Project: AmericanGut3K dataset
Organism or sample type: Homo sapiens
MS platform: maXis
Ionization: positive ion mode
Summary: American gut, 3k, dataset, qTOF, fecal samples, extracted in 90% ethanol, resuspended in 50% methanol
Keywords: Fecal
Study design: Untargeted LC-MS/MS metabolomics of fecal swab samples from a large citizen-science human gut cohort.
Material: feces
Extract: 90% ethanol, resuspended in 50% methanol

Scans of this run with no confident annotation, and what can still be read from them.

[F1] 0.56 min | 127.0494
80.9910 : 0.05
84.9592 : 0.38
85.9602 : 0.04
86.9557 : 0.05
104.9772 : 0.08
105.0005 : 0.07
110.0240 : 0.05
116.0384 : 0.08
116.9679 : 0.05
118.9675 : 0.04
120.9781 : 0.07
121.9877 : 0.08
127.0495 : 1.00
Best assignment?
Tentative composition C5H7N2O2+. This scan alone may not settle the call.

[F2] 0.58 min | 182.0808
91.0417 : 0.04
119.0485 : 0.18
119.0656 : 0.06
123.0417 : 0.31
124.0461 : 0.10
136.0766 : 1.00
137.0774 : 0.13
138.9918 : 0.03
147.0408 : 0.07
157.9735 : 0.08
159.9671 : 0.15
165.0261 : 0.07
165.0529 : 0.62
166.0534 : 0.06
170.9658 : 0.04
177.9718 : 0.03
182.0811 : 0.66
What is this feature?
Ion formula C9H12NO3+; adduct and structure open. This scan alone may not settle the call.

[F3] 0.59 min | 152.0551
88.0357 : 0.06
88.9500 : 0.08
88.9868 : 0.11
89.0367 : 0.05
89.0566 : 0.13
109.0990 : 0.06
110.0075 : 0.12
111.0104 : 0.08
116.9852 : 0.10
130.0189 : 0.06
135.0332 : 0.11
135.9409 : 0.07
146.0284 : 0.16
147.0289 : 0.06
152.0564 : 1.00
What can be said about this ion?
Tentative composition C4H10NO5+. This scan alone may not settle the call.

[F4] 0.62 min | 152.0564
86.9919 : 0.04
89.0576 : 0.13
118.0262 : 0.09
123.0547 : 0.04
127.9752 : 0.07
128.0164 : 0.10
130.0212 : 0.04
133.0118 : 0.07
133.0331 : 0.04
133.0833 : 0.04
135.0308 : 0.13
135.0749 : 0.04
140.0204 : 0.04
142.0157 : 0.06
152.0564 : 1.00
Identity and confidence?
Tentative composition C4H10NO5+. This scan alone may not settle the call.

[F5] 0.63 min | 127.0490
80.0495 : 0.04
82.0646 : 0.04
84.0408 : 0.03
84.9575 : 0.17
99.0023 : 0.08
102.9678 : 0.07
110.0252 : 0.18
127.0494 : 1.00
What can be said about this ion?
C5H7N2O2+; most likely C5H6N2O2 as [M+H]+. No structure assigned.

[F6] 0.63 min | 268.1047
117.0594 : 0.09
133.0492 : 0.10 "C5H9O4+ (C5H5N5 lost)"
136.0591 : 0.17
137.0493 : 0.60
139.1149 : 0.09
152.0574 : 1.00 "C7H8N2O2+•"
153.0594 : 0.06
167.0801 : 0.10
172.9698 : 0.06
177.0410 : 0.08 "C7H5N4O2+ (C3H9NO2 lost)"
188.0295 : 0.04
199.0365 : 0.07
209.0860 : 0.07
219.0295 : 0.10
226.9703 : 0.08
228.9686 : 0.06
234.9998 : 0.12
251.2356 : 0.08
252.0908 : 0.09
252.1348 : 0.06
What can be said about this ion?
C10H14N5O4+; most likely C10H13N5O4 as [M+H]+. No structure assigned. This scan alone may not settle the call. Estimated probability 0.78.
Ranked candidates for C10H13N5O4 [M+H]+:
- 0.28 Adenosine, Nc1ncnc2c1ncn2C1OC(CO)C(O)C1O
- 0.72 not listed

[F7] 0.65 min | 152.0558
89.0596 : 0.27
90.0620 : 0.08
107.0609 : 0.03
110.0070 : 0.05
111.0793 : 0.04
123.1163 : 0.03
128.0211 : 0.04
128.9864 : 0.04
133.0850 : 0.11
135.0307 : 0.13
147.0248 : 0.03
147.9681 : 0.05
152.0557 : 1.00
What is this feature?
Ion formula C5H6N5O+; adduct and structure open. This scan alone may not settle the call.

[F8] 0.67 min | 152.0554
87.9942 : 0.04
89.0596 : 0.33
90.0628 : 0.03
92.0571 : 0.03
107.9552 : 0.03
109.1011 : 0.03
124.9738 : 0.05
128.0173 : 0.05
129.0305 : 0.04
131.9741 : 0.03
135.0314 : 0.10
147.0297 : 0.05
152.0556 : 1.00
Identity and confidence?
Tentative composition C4H10NO5+. This scan alone may not settle the call.
